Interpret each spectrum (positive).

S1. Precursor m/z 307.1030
strong (>30%): 43.0175 [C2H3O+] 43.0534 [C3H7+] 53.0385 [C4H5+] 85.0280 [C4H5O2+] 99.0438 [C5H7O2+]
medium (5-30%): 41.0386 [C3H5+] 45.0329 [C2H5O+] 57.0329 [C3H5O+] 61.0289 [C2H5O2+] 69.0331 [C4H5O+] 71.0488 [C4H7O+] 81.0334 [C5H5O+] 98.9751 103.0390 [C4H7O3+] 109.0287 [C6H5O2+ loss of C6H14O7] 127.0376 [C6H7O3+ loss of C6H12O6] 130.0649
weak (<5%): 44.0579 147.0428 [C9H7O2+ loss of C3H12O7] 259.1859
What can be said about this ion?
Composition C12H19O9+; not identified further. A better scan would help confirm this. Confidence 0.98. Elutes at 1.4 min.
Candidates, with the chance of each: CC(O)(CC(=O)O)CC(=O)OCC1OC(O)C(O)C(O)C1O as [M+H-H2O]+ 0.30; OCC1=CC(O)C(O)C(OC2C(CO)OC(O)C(O)C2O)O1 as [M+H-H2O]+ 0.04; CC(=O)OCC1OC(OC2COC(=O)C2)C(O)C(O)C1O as [M+H]+ (in silico) 0.03; other 0.63

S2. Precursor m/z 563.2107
strong (>30%): 313.1775 357.1669
medium (5-30%): 358.1707 401.1565 [C20H26NaO7+ loss of C6H10O5]
Annotation?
Tentative composition C26H36NaO12+. A better scan would help confirm this. Confidence 0.77. Elutes at 1.4 min.

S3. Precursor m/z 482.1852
strong (>30%): 273.1477 [C17H21O3+] 404.1513 [C21H26NO5S+ loss of C2H6O3] 432.1495 [C22H26NO6S+ loss of CH6O2] 436.1811 450.1573 [C22H28NO7S+ loss of CH4O] 465.1573 [C23H29O8S+ loss of NH3] 482.1837 [C23H32NO8S+ (precursor)]
medium (5-30%): 77.0377 [C6H5+] 85.0298 91.0385 [C3H7O3+] 127.0374 [C6H7O3+] 154.0854 [C8H12NO2+] 187.0611 [C11H9NO2+•] 205.0877 [C9H17O3S+] 225.1245 229.9977 235.0058 [C11H7O4S+] 241.1199 [C16H17O2+] 244.1003 257.1531 [C17H21O2+] 267.1341 271.1680 [C18H23O2+] 299.1648 320.2294 331.1540 333.0638 [C13H17O8S+ loss of C10H15N] 340.1367 358.1462 361.1115 362.1316 363.1225 376.1552 380.1156 [C18H22NO6S+ loss of C5H10O2] 405.1330 [C21H25O6S+ loss of C2H7NO2] 422.1652 451.1601
Identity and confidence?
Tentative composition C23H32NO8S+. A better scan would help confirm this. Confidence 0.84. Elutes at 1.4 min.

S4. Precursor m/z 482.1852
strong (>30%): 74.0046 [C2H4NS+] 171.1171 [C13H15+] 185.1328 [C14H17+] 199.1483 [C15H19+] 209.1300 211.1473 [C16H19+] 213.1262 [C15H17O+] 225.1258 [C16H17O+] 237.1262 [C17H17O+] 241.1200 [C16H17O2+] 241.1574 [C17H21O+] 285.1471 [C18H21O3+ loss of C5H11NO5S] 313.1411 [C19H21O4+ loss of C4H11NO4S] 358.1484
medium (5-30%): 71.0476 86.0074 88.0203 [C3H6NS+] 100.0212 [C4H6NS+] 101.0053 [C4H5OS+] 105.0681 107.0855 [C8H11+] 126.0527 147.0299 [C8H5NO2+•] 157.1012 [C12H13+] 169.0995 [C13H13+] 172.0426 [C7H10NO2S+] 186.9666 191.1040 196.1236 [C15H16+•] 214.0757 [C17H10+•] 243.1173 [C19H15+] 259.1335 289.1209 [C20H17O2+ loss of C3H15NO6S] 329.1364 [C19H21O5+ loss of C4H11NO3S] 361.1138 404.1523 [C21H26NO5S+ loss of C2H6O3]
Best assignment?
Tentative composition C23H32NO8S+. A better scan would help confirm this. Confidence 0.84. Elutes at 1.4 min.

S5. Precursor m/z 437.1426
strong (>30%): 81.0694 [C6H9+] 128.0612 [C10H8+•] 185.0951 [C13H13O+] 192.0890 198.1343 213.0845 257.1519 435.1690
medium (5-30%): 81.1096 82.0503 142.0755 179.0816 198.1945 230.1595 391.1377 [C18H24NaO8+ loss of CH2O2]
weak (<5%): 213.1285
Best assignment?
Tentative composition C19H26NaO10+. A better scan would help confirm this. Confidence 0.76. Elutes at 1.5 min.
Candidates for C19H26O10 [M+Na]+, with the chance of each: CC(O)(CC(=O)O)CC(=O)OCC1OC(OCc2ccccc2)C(O)C(O)C1O 0.22; other 0.78

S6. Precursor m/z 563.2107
strong (>30%): 357.1669 401.1573 519.2197 [C25H36NaO10+ loss of CO2] 563.2097 [C26H36NaO12+ (precursor)]
medium (5-30%): 157.1009 [C12H13+] 158.1042
weak (<5%): 520.2235
Identity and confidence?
Tentative composition C26H36NaO12+. A better scan would help confirm this. Confidence 0.78. Elutes at 1.5 min.

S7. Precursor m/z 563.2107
strong (>30%): 357.1673 401.1569 [C20H26NaO7+ loss of C6H10O5]
medium (5-30%): 157.1007 [C12H13+] 158.1045 245.0757 313.1770 327.1555 [C18H24NaO4+] 358.1716 402.1571 475.2308 519.2207 [C25H36NaO10+ loss of CO2]
weak (<5%): 146.1053 233.1529 [C15H21O2+]
Which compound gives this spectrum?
Tentative composition C26H36NaO12+. A better scan would help confirm this. Confidence 0.78. Elutes at 1.5 min.

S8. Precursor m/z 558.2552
strong (>30%): 107.0855 [C8H11+] 143.0856 [C11H11+] 183.1169 [C14H15+] 195.1149 [C15H15+] 197.1319 [C15H17+] 199.1475 [C15H19+] 209.1329 [C16H17+] 225.1263 [C16H17O+] 227.1414 [C16H19O+] 257.1537 [C17H21O2+]
medium (5-30%): 57.0330 [C3H5O+] 58.0378 69.0331 [C4H5O+] 85.0269 103.0391 [C4H7O3+] 157.1006 [C12H13+] 169.0988 187.0743 [C12H11O2+] 191.1065 [C12H15O2+] 203.1065 [C13H15O2+] 211.1472 [C16H19+] 213.0911 [C14H13O2+] 216.1476 221.0466 226.1314 237.1258 [C17H17O+] 241.1265 [C9H21O7+] 253.1216 [C17H17O2+] 255.1402 258.1542 269.1521 [C18H21O2+] 271.1013 [C9H19O9+] 285.1475 [C18H21O3+] 298.1528 301.1427 [C18H21O4+] 470.2372 [C23H36NO9+ loss of C3H4O3]
Identity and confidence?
C26H40NO12+; most likely C26H36O12 as [M+NH4]+. No structure assigned. Confidence 0.89. Elutes at 1.5 min.

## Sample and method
Organism or sample type: Thapsia garganica
Preparation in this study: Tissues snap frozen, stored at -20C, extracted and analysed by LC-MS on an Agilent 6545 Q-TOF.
Dataset: Thapsia Chemical Defense
